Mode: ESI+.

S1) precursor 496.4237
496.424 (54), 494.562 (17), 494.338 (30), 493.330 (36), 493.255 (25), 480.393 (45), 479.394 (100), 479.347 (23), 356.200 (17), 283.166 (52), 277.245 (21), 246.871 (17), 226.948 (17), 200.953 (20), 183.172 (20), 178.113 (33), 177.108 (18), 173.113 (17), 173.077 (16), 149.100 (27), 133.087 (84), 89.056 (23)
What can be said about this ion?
Not annotated. Retention time: 434 s.

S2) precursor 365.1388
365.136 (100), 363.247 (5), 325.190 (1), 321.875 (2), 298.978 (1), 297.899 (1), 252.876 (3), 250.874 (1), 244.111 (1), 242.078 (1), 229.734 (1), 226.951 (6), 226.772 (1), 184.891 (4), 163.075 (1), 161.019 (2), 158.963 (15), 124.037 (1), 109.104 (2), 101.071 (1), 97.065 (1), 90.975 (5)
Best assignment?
By mass alone: 101.071 C4H9N2O+, 97.065 C6H9O+. Retention time: 524 s.

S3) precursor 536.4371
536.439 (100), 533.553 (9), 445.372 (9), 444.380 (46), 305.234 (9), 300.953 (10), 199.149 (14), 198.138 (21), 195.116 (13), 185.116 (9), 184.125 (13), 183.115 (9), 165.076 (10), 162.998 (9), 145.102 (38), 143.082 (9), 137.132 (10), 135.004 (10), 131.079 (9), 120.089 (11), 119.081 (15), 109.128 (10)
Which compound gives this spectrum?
Neutral losses: C3H9NO2 to 445.372. By mass alone: 137.132 C10H17+, 119.081 C4H11N2O2+. Retention time: 582 s.

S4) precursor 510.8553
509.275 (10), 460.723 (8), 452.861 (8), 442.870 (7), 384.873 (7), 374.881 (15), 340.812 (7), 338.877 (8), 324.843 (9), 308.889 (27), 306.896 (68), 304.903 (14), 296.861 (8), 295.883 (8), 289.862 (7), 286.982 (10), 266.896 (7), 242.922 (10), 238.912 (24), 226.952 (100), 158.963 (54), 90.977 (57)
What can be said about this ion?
Reads as inorganic or metal-containing ion. Retention time: 664 s.

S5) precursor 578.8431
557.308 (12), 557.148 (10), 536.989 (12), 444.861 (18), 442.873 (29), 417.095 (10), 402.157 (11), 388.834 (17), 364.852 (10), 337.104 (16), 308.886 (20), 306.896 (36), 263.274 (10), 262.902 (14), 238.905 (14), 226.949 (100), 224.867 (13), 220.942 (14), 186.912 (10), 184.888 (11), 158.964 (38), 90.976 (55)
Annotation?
Reads as inorganic or metal-containing ion. Retention time: 664 s.

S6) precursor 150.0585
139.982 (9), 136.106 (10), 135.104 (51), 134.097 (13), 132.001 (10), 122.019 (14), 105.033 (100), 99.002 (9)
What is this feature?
Ion formula probably C5H12NO2S+. This spectrum alone may not be enough to confirm it. Retention time: 714 s.

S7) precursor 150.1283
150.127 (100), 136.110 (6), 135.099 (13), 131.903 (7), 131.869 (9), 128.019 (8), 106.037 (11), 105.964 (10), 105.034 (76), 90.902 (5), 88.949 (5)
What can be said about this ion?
Ion formula probably C10H16N+. A better scan would help confirm this. Retention time: 774 s.

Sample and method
Source: Homo sapiens
Mass spectrometer: maXis
Run details: material: feces
Dataset: Danone fermentation study
Accession: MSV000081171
